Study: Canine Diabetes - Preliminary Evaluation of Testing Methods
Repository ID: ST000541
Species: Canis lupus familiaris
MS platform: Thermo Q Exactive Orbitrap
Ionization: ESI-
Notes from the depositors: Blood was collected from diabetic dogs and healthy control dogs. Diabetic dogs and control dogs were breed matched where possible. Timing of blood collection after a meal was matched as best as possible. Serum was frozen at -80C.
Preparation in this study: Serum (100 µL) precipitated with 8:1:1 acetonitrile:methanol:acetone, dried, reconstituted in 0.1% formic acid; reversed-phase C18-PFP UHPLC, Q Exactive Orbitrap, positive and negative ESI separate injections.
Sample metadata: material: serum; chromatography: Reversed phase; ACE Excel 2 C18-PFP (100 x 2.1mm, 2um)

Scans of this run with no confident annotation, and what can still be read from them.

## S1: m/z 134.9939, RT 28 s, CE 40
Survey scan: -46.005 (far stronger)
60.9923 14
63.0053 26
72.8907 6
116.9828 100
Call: Neutral losses: H2O to 116.9828. Tentative composition C3H3O6-. This ion alone may not settle the call.

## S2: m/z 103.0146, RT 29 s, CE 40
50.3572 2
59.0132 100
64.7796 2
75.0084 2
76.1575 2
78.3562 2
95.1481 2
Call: The ion is C2H3N2O3-. This ion alone may not settle the call. The spectrum may be mixed.

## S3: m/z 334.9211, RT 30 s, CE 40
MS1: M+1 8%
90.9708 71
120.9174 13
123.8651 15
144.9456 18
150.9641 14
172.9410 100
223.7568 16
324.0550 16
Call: Reads as inorganic or metal-containing ion.

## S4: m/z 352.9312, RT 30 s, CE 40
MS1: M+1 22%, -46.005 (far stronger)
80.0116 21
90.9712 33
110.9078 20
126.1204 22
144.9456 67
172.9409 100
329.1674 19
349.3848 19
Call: Reads as inorganic or metal-containing ion.

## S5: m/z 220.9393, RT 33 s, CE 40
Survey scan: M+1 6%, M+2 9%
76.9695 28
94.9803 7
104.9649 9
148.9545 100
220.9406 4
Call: Reads as inorganic or metal-containing ion.

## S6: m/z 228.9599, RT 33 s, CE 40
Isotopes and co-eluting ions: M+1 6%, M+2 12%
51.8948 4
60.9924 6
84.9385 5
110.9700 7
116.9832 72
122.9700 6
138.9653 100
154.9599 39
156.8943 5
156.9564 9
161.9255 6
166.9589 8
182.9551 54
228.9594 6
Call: Reads as inorganic or metal-containing ion.

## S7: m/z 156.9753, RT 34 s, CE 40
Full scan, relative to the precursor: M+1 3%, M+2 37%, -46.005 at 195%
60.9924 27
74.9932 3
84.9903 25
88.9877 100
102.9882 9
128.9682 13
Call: Reads as magnesium adduct ion (MgC5H2O3Na-).

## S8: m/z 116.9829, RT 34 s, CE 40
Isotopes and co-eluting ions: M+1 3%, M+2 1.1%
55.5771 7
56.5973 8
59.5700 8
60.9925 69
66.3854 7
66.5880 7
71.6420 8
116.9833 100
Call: The ion is C3HO5-. Likely class: Carboxylic acids and derivatives. A better scan would help confirm this.
Possible structures for C3H2O5 [M-H]- (probability): Mesoxalic acid, O=C(O)C(=O)C(=O)O: 0.16 | other: 0.84

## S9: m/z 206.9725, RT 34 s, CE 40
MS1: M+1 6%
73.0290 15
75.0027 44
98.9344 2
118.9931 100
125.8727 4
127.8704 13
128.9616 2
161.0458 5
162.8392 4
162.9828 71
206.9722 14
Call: Neutral losses: CO2 to 162.9828. Formula: undetermined. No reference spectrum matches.

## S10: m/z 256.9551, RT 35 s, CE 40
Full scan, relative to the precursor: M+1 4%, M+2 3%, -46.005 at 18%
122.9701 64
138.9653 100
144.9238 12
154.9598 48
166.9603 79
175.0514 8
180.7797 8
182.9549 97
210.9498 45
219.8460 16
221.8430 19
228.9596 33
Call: Reads as inorganic or metal-containing ion.

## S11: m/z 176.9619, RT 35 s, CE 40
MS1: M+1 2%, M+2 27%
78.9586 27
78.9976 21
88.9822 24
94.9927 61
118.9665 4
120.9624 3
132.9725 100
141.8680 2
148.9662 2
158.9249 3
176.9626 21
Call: Reads as inorganic or metal-containing ion.

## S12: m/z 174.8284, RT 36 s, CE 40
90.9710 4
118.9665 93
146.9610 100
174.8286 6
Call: Reads as inorganic or metal-containing ion. The spectrum may be mixed.

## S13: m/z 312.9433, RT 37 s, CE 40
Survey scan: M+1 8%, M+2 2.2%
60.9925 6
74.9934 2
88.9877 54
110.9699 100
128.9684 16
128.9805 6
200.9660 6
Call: Reads as inorganic or metal-containing ion.

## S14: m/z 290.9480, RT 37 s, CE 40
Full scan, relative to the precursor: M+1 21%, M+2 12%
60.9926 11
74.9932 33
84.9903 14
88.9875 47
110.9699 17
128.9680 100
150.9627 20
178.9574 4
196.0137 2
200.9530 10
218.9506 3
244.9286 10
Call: Reads as inorganic or metal-containing ion.

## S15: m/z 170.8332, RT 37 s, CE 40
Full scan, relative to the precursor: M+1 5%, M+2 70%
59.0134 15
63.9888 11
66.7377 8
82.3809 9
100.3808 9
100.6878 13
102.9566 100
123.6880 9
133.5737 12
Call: Reads as inorganic or metal-containing ion. A better scan would help confirm this.

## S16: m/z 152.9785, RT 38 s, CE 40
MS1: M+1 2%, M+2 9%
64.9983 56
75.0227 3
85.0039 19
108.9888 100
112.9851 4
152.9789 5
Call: Reads as inorganic or metal-containing ion. A better scan would help confirm this.

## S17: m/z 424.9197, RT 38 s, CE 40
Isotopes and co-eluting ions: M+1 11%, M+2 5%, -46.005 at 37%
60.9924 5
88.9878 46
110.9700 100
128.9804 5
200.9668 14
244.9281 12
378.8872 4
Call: Reads as inorganic or metal-containing ion.

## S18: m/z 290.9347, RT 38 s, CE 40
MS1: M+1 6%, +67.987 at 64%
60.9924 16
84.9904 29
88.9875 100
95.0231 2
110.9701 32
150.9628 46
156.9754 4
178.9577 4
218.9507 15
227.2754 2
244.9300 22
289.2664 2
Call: Reads as inorganic or metal-containing ion.

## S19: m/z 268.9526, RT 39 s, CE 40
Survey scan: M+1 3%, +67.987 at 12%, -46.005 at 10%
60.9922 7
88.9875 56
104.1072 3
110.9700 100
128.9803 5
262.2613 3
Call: Reads as inorganic or metal-containing ion.

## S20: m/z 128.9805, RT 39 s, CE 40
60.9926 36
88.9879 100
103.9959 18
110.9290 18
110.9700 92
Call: Reads as inorganic or metal-containing ion. A better scan would help confirm this. The spectrum may be mixed.

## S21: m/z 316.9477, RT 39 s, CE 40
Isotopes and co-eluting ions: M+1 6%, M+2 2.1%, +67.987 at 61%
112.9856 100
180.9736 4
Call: Reads as inorganic or metal-containing ion.

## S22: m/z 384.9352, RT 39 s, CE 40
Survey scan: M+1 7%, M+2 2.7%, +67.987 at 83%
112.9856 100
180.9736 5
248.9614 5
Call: Reads as salt cluster ion (C6O6F9Na2-).

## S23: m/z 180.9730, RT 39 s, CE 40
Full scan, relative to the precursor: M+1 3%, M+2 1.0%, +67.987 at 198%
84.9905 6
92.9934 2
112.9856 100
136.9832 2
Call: [M-H+HCOONa]- of C2HF3O2; best candidate, uncertain: Trifluoroacetic acid, O=C(O)C(F)(F)F. This ion alone may not settle the call.

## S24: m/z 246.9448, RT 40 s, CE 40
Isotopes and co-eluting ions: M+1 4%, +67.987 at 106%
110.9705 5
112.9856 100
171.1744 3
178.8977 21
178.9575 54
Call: Reads as inorganic or metal-containing ion.

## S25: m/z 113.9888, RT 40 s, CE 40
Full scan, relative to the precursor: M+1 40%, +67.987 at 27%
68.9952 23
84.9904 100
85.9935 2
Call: C2F3O2-; most likely C2HF3O2 as [M-H]-. No structure assigned. The selected precursor is its M+1 isotope peak.

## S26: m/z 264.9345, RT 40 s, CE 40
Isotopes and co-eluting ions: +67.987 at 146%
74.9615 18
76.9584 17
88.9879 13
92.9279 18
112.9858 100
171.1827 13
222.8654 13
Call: Reads as inorganic or metal-containing ion.

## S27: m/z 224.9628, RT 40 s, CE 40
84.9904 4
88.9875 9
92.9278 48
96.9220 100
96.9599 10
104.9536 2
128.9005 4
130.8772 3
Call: Reads as inorganic or metal-containing ion. The spectrum may be mixed.

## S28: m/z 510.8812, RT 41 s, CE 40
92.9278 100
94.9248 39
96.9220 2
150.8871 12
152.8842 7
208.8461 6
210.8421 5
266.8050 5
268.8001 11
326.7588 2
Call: Reads as inorganic or metal-containing ion.

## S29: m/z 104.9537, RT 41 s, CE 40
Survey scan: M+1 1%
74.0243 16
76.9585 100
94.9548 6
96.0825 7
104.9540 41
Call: Reads as inorganic or metal-containing ion.
